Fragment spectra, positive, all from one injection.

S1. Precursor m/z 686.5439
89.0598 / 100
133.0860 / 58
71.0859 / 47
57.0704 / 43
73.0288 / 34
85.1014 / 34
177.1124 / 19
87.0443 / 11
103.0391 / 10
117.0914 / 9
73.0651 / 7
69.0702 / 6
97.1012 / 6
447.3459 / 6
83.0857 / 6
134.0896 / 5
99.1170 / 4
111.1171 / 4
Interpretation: Peaks explained: 133.0860 C6H13O3+, 89.0598 C4H9O2+, 71.0859 C5H11+. Tentatively CCCCCCCCCCCCCCCOCCOCCOCCOCCOCCOCCOCCOCCOCCOCCO or a related isomer (C35H72O11, [M+NH4]+). Likely class: Organooxygen compounds. It comes off at 4.9 min.
Ranked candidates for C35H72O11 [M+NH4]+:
  CCCCCCCCCCCCCCCOCCOCCOCCOCCOCCOCCOCCOCCOCCOCCO 40%
  something else 60%

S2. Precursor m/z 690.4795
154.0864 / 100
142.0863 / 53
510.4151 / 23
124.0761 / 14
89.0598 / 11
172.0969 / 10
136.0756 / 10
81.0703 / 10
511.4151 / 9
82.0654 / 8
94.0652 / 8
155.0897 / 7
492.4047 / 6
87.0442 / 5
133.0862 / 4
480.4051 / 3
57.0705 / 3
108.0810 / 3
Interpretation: Mass differences fit C6H12O6 to 510.4151. Low-mass fragments fit 89.0598 C4H9O2+, 82.0654 C5H8N+, 81.0703 C6H9+. Ranked ion formulas (unconfirmed): C36H68NO11+, score 0.24. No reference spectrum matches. It comes off at 5.0 min.

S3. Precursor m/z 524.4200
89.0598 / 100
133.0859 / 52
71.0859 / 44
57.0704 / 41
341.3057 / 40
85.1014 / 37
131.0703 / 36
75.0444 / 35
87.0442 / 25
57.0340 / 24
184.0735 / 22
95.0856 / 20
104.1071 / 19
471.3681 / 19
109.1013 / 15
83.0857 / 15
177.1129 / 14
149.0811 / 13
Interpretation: Likely formula C27H54O8 ([M+NH4]+, ion C27H58NO8+). A better scan would help confirm this. It comes off at 5.0 min.
Ranked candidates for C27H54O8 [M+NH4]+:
  CCCCCCCCCCCCCCCCCC(=O)OCC(O)COCC(O)COCC(O)CO 31%
  CC(C)CCCCCCCCCCCCCCC(=O)OCC(O)COCC(O)COCC(O)CO 3%
  something else 66%

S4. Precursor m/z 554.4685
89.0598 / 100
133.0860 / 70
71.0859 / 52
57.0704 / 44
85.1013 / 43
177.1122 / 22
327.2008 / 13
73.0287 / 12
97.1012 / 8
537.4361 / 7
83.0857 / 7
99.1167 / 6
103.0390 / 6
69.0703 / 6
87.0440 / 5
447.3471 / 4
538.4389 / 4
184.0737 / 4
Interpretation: Low-mass fragments fit 89.0598 C4H9O2+, 71.0859 C5H11+, 57.0704 C4H9+. Formula: undetermined. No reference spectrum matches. It comes off at 5.0 min.

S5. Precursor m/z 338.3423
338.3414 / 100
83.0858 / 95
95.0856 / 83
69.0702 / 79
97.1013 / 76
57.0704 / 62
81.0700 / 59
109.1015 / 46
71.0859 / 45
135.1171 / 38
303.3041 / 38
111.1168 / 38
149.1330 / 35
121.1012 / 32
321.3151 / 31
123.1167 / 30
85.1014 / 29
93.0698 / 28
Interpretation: Mass differences fit NH3 to 321.3151, H2O + NH3 to 303.3041. Peaks explained: 95.0856 C7H11+, 83.0858 C6H11+, 69.0702 C5H9+. Likely formula C22H43NO ([M+H]+, ion C22H44NO+). Likely class: Fatty Acyls. It comes off at 5.0 min.

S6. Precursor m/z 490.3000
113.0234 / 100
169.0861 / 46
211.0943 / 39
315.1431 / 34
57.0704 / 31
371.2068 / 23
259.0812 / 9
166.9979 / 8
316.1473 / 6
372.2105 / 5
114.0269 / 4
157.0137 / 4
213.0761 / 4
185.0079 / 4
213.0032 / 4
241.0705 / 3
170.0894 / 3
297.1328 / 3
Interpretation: Likely formula C24H40O9 ([M+NH4]+, ion C24H44NO9+). A better scan would help confirm this. It comes off at 5.0 min.

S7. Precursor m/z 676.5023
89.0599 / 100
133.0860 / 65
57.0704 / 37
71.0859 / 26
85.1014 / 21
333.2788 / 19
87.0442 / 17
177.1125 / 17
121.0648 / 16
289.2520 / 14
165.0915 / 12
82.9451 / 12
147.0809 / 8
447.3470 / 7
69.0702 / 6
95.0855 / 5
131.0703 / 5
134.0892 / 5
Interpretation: Fragments: 333.2788 C22H37O2+, 85.1014 C6H13+, 71.0859 C5H11+, 57.0704 C4H9+. Tentatively CCCCCCCCCCCCc1ccc(OCCOCCOCCOCCOCCOCCOCCOCCOCCO)cc1 or a related isomer (C36H66O10, [M+NH4]+). Likely class: Phenol ethers. It comes off at 5.0 min.
Ranked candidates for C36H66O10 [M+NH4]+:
  CCCCCCCCCCCCc1ccc(OCCOCCOCCOCCOCCOCCOCCOCCOCCO)cc1 31%
  something else 69%

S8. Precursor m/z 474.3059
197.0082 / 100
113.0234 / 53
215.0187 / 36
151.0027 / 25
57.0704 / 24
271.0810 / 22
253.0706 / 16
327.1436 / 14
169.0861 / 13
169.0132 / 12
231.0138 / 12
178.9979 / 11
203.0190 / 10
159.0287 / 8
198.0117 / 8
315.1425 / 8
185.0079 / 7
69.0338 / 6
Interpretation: Assigned ions: 197.0082 C8H5O6+, 113.0234 C5H5O3+. Ion formula probably C24H44NO8+. It comes off at 5.0 min.
Ranked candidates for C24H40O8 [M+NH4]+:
  CC(C)COC(=O)C1C(C(=O)OCC(C)C)C(C(=O)OCC(C)C)C1C(=O)OCC(C)C 23%
  something else 77%

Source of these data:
Sample origin: Homo sapiens
Mass spectrometer: Q Exactive
Method: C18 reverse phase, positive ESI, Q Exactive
Extract: ethanol-water (9:1)
Time: day 3
Material: feces
Tags: SEED, untargeted metabolomics, fecal
